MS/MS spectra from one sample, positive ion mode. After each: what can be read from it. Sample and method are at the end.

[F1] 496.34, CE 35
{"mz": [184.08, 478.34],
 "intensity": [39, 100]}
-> Tentative composition C24H51NO7P+. This scan alone may not settle the call. RT = 41.9 min

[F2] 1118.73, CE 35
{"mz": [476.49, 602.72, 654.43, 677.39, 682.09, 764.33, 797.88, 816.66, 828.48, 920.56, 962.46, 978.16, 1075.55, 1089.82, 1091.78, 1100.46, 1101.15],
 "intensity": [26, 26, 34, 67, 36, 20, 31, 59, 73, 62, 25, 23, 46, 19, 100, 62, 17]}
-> Tentative composition C60H96N9O11+. This ion alone may not settle the call. RT = 41.8 min

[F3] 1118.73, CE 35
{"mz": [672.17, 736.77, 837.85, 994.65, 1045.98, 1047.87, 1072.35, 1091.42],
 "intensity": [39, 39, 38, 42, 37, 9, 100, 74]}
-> Tentative composition C60H96N9O11+. This ion alone may not settle the call. RT = 41.7 min

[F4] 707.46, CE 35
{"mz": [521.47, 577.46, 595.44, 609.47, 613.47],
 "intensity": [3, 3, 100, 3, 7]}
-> Tentatively the lipid PA 35:3 (C38H69O8P, [M+Na]+). This ion alone may not settle the call. Estimated probability 0.68. RT = 41.7 min

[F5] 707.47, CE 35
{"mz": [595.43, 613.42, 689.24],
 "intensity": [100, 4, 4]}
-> Tentatively the lipid PA 35:3 (C38H69O8P, [M+Na]+). This ion alone may not settle the call. Estimated probability 0.62. RT = 41.8 min

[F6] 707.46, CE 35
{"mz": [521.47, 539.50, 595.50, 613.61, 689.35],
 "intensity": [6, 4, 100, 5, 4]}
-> Tentative composition C38H69NaO8P+. This ion alone may not settle the call. RT = 41.9 min

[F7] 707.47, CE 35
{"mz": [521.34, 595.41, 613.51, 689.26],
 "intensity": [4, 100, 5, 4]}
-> Tentatively the lipid PA 35:3 (C38H69O8P, [M+Na]+). This ion alone may not settle the call. Estimated probability 0.67. RT = 41.8 min

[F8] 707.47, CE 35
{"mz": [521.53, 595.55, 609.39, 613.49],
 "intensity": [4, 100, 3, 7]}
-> Tentative composition C38H69NaO8P+. This ion alone may not settle the call. RT = 41.8 min

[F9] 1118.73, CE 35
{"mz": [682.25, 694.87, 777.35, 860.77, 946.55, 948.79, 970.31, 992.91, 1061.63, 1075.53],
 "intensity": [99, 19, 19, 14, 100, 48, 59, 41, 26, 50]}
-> Tentative composition C60H96N9O11+. This ion alone may not settle the call. RT = 42.1 min

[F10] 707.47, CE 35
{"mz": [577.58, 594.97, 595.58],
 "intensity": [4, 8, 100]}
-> Tentative composition C38H69NaO8P+. This ion alone may not settle the call. RT = 42.1 min

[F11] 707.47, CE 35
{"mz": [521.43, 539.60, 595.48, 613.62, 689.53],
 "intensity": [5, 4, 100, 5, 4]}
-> Tentative composition C38H69NaO8P+. This ion alone may not settle the call. RT = 41.7 min

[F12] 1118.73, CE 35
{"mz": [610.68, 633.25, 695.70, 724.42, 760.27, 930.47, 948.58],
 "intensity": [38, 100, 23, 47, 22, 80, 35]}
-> Tentative composition C60H96N9O11+. This ion alone may not settle the call. Estimated probability 0.51. RT = 41.8 min

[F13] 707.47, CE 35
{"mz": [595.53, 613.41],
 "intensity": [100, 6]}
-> Tentative composition C38H69NaO8P+. This ion alone may not settle the call. RT = 42.1 min

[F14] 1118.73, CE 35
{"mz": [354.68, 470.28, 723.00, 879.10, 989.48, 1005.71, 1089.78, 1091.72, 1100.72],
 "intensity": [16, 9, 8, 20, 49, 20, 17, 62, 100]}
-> Tentative composition C60H96N9O11+. This ion alone may not settle the call. RT = 41.8 min

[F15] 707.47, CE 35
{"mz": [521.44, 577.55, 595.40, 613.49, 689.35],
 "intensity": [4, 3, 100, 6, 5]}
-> Tentative composition C38H69NaO8P+. This ion alone may not settle the call. RT = 42.0 min

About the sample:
Species named by the depositors: Brassica oleracea var. capitata
Instrument: LTQ-FT (Thermo Fisher Scientific)
Sample metadata: organism: Brassica oleracea var. capitata; cultivar: Kinkei201gou; tissue: leaf
Data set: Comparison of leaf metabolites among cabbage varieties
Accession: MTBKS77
